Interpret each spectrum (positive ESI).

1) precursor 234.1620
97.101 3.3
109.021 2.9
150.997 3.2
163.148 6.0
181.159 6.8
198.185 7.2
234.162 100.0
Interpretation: Tentative composition C12H25ClNO+. This scan alone may not settle the call. tR 2.8 min. CE 23.

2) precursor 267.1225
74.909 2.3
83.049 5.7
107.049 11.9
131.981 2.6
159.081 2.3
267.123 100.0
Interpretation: Tentative composition C14H19O5+. (p = 0.83). tR 2.8 min. CE 23.
Candidates for C14H18O5 [M+H]+, with the chance of each: Methyl 4,6-O-benzylidene-3-deoxy-a-glucopyranoside, COC1OC2COC(c3ccccc3)OC2CC1O 37% | other 63%
Fragment ions: m/z 83.049 C5H7O+ | m/z 107.049 C7H7O+ | m/z 159.081 C11H11O+ | m/z 267.123 C14H19O5+ precursor

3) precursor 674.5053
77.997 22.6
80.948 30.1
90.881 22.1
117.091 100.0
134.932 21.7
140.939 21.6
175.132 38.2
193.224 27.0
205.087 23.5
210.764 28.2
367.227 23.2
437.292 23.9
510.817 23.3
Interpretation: Tentative composition C33H72NO12+. This scan alone may not settle the call. (p = 0.80). tR 2.8 min. CE 23.
Fragment ions: m/z 117.091 C6H13O2+ | m/z 175.132 C9H19O3+ | m/z 205.087 C12H13O3+ | m/z 367.227 C24H31O3+

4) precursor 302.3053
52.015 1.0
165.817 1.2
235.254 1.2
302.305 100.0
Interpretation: Tentative composition C18H40NO2+. tR 2.8 min. CE 23.

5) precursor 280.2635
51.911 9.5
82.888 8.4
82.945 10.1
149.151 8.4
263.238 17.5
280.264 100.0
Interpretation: Composition C18H34NO+; not identified further. tR 2.8 min. CE 23.

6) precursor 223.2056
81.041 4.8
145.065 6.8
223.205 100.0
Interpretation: Composition C15H27O+; not identified further. This scan alone may not settle the call. The spectrum may be mixed. tR 2.8 min. CE 23.

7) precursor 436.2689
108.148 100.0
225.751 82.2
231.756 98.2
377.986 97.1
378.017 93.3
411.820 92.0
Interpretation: Tentative composition C24H38NO6+. This ion alone may not settle the call. Much of the strong signal is not assigned to this ion. tR 2.8 min. CE 23.

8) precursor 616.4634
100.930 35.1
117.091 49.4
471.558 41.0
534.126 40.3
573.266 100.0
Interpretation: Composition C30H66NO11+; not identified further. This scan alone may not settle the call. tR 2.8 min. CE 23.

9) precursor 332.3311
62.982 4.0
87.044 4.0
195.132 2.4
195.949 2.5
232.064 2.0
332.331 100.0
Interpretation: Tentative composition C23H42N+. tR 2.8 min. CE 23.

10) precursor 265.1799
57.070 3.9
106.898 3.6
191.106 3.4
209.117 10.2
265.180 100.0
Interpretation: C16H25O3+; most likely C16H24O3 as [M+H]+. No structure assigned. (p = 0.73) The spectrum may be mixed. tR 2.8 min. CE 23.
Candidates for C16H24O3 [M+H]+, with the chance of each: tert-butyl 4-tert-butyl-2-hydroxy-3-methylbenzoate, Cc1c(C(C)(C)C)ccc(C(=O)OC(C)(C)C)c1O 8% | (2,6-ditert-butyl-4-hydroxyphenyl) acetate, CC(=O)Oc1c(C(C)(C)C)cc(O)cc1C(C)(C)C 3% | other 89%
Fragment ions: m/z 57.070 C4H9+ | m/z 191.106 C12H15O2+ (loss of C4H10O) | m/z 209.117 C12H17O3+ (loss of C4H8) | m/z 265.180 C16H25O3+ precursor

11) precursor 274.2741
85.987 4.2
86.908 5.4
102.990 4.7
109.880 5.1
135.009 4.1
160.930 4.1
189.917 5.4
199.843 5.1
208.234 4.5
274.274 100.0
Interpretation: Tentative composition C16H36NO2+. This scan alone may not settle the call. The spectrum may be mixed. tR 2.8 min. CE 23.

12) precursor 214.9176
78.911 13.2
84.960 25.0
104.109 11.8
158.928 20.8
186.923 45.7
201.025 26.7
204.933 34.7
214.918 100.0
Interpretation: Reads as inorganic or metal-containing ion. (p = 0.80). tR 2.8 min. CE 23.

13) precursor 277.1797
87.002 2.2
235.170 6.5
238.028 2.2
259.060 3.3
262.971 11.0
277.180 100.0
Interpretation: Tentative composition C17H25O3+. This scan alone may not settle the call. tR 2.8 min. CE 23.

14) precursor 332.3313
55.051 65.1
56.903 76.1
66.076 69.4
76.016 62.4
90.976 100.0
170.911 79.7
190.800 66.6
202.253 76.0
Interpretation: Composition C23H42N+; not identified further. This scan alone may not settle the call. Much of the strong signal is not assigned to this ion. tR 2.8 min. CE 23.

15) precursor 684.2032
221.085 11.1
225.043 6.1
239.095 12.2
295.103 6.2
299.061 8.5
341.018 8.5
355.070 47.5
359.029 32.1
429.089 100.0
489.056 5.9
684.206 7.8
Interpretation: Reads as siloxane background ion. (p = 0.95). tR 2.9 min. CE 23.

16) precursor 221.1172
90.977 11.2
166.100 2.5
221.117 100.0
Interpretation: Tentative composition C13H17O3+. This scan alone may not settle the call. tR 2.9 min. CE 23.

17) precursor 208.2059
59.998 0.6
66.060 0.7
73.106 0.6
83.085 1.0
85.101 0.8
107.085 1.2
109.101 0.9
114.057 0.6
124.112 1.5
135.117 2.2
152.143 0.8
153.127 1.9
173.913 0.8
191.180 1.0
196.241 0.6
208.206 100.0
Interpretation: C14H26N+; most likely C14H25N as [M+H]+. No structure assigned. (p = 0.81). tR 2.9 min. CE 23.
Candidates for C14H25N [M+H]+, with the chance of each: tetradec-7-enenitrile, CCCCCCC=CCCCCCC#N 10% | other 90%
Fragment ions: m/z 83.085 C6H11+ | m/z 85.101 C6H13+ | m/z 107.085 C8H11+ | m/z 109.101 C8H13+ (loss of C6H13N) | m/z 124.112 C8H14N+ (loss of C6H12) | m/z 135.117 C10H15+ (loss of C4H11N) | m/z 152.143 C10H18N+ (loss of C4H8) | m/z 191.180 C14H23+ (loss of NH3) | m/z 208.206 C14H26N+ precursor

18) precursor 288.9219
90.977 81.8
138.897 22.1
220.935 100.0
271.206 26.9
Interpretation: Reads as inorganic or metal-containing ion. (p = 0.65). tR 2.9 min. CE 23.

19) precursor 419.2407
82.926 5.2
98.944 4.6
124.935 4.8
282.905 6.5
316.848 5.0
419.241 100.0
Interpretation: Tentative composition C22H36NaO6+. This ion alone may not settle the call. tR 2.9 min. CE 23.

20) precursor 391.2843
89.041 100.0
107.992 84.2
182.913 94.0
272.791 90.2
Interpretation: Tentative composition C24H39O4+. Much of the strong signal is not assigned to this ion. tR 2.9 min. CE 23.

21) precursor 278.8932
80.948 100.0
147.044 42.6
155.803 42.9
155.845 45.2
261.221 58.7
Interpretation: Reads as inorganic or metal-containing ion. (p = 0.65). tR 2.9 min. CE 23.

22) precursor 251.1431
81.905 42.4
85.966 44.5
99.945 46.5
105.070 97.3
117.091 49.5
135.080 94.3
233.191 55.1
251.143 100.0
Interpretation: Composition C18H19O+; not identified further. This scan alone may not settle the call. The spectrum may be mixed. tR 2.9 min. CE 23.

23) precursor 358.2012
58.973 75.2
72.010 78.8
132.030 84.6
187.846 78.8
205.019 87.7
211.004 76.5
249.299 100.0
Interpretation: Tentative composition C21H28NO4+. This scan alone may not settle the call. tR 2.9 min. CE 23.

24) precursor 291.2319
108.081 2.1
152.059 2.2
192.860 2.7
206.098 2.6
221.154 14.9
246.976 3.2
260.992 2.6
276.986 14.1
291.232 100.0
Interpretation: Tentative composition C19H31O2+. This scan alone may not settle the call. tR 2.9 min. CE 23.

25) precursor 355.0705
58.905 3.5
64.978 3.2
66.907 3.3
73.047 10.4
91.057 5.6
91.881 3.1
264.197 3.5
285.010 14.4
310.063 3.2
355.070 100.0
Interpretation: Reads as siloxane background ion. (p = 0.95). tR 2.9 min. CE 23.

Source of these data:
Organism: Homo sapiens
MS platform: Thermo Orbitrap Exploris 240
Study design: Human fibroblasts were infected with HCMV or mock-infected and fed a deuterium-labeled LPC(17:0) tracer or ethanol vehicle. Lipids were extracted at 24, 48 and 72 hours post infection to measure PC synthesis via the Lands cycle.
Treatment: HCMV infection (TB40/E-GFP)
Strain: HFF-hTERT fibroblasts
Material: cultured fibroblast cells
Time: 72 hours post infection
Sample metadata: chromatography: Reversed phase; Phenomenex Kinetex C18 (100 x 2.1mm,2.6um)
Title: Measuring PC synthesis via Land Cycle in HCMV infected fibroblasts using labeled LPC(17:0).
